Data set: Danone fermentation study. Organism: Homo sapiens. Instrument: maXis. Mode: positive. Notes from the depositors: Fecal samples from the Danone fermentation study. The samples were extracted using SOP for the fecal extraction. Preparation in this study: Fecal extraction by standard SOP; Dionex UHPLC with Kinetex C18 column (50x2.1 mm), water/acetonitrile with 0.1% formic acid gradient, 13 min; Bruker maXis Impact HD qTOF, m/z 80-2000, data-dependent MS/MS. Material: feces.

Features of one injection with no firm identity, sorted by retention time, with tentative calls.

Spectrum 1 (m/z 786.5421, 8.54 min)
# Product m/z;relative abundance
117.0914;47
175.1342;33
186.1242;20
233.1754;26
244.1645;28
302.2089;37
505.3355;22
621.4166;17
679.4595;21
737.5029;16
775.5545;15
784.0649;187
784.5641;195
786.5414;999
Best ion formula, uncertain: C46H77NO7P+. This scan alone may not settle the call.

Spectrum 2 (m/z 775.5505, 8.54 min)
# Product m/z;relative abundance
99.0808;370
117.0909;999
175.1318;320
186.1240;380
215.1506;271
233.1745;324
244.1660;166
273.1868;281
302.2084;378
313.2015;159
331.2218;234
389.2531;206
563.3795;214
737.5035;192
Fragments with one fitting formula: 117.0909 C6H13O2+, 99.0808 C6H11O+.

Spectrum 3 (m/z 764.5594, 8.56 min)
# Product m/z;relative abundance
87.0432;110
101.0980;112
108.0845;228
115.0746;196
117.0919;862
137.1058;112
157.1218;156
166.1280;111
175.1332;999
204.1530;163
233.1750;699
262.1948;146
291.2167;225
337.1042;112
Tentatively the lipid PC 36:4 (C44H80NO8P, [M+H-H2O]+). This scan alone may not settle the call.
Annotated peaks: 87.0432 C4H7O2+ | 115.0746 C6H11O2+ | 117.0919 C6H13O2+ | 157.1218 C9H17O2+ | 175.1332 C9H19O3+ | 233.1750 C12H25O4+

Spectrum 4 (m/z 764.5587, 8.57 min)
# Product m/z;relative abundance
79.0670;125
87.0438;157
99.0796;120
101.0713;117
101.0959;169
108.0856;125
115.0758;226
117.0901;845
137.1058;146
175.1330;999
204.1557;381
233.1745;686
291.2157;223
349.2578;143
Tentatively the lipid PC 36:4 (C44H80NO8P, [M+H-H2O]+). This scan alone may not settle the call.
Annotated peaks: 87.0438 C4H7O2+ | 99.0796 C6H11O+ | 101.0959 C6H13O+ | 115.0758 C6H11O2+ | 117.0901 C6H13O2+ | 175.1330 C9H19O3+ | 233.1745 C12H25O4+

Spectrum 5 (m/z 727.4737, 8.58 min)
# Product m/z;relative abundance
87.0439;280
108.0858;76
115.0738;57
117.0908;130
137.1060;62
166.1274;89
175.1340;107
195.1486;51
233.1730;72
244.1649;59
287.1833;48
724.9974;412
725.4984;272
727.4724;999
Fragments with one fitting formula: 117.0908 C6H13O2+, 87.0439 C4H7O2+.

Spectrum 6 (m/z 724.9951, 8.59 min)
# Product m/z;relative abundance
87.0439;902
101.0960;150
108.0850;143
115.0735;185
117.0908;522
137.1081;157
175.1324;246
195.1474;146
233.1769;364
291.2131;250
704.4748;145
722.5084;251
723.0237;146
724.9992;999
Fragments with one fitting formula: 117.0908 C6H13O2+, 101.0960 C6H13O+, 87.0439 C4H7O2+.

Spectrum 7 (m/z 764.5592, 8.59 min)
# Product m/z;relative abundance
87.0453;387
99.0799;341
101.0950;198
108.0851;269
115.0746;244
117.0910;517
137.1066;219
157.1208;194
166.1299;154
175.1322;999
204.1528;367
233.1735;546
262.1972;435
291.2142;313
Best ion formula, uncertain: C44H79NO7P+. This scan alone may not settle the call.

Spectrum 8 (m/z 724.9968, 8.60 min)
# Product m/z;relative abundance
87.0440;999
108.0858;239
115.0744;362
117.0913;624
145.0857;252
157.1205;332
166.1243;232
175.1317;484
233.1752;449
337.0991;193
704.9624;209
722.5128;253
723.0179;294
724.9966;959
Fragments with one fitting formula: 145.0857 C7H13O3+, 117.0913 C6H13O2+, 87.0440 C4H7O2+.

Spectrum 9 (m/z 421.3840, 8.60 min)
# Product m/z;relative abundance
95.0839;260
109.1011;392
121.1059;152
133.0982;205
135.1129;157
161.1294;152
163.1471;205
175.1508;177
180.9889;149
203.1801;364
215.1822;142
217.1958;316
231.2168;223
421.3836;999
Tentative formulas, best first: C31H49+ (score 0.30, explains 38%). Fragments with one fitting formula: 135.1129 C5H15N2O2+, 109.1011 C8H13+.

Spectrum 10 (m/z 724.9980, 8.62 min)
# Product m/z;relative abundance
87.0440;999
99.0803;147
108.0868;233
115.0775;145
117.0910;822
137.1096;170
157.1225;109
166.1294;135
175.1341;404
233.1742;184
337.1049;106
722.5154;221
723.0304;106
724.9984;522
Fragments with one fitting formula: 157.1225 C9H17O2+, 117.0910 C6H13O2+, 99.0803 C6H11O+, 87.0440 C4H7O2+.

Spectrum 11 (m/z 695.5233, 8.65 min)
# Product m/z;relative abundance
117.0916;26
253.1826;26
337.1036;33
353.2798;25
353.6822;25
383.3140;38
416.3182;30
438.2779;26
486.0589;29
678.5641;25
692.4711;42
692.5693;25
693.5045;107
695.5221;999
The ion is C42H72NaO6+. Another ion of the same compound would help confirm this.

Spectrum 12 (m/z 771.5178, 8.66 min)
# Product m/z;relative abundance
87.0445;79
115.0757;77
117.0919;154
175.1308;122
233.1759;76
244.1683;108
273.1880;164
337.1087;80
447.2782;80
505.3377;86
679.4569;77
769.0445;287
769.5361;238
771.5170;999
Fragments with one fitting formula: 115.0757 C6H11O2+, 87.0445 C4H7O2+.

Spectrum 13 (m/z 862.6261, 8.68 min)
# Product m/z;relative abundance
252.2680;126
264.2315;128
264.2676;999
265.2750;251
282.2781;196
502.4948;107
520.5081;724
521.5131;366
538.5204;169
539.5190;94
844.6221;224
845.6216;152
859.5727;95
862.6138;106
Tentatively the lipid Hex2Cer 34:1;O2 (C46H87NO13, [M+H]+).
Annotated peaks: 252.2680 C17H34N+ | 264.2315 C17H30NO+ | 264.2676 C18H34N+ | 282.2781 C18H36NO+ | 520.5081 C34H66NO2+ | 538.5204 C34H68NO3+ | 845.6216 C46H87NO12+•

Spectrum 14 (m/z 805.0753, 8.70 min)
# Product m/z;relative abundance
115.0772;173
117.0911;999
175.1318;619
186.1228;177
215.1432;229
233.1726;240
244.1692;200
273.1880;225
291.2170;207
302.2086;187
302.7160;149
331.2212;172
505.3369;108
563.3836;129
Fragments with one fitting formula: 117.0911 C6H13O2+.

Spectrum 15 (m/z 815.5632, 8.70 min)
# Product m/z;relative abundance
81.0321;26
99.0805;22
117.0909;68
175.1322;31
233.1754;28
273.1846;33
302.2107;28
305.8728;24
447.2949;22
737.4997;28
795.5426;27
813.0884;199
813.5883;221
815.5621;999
Fragments with one fitting formula: 117.0909 C6H13O2+, 99.0805 C6H11O+.
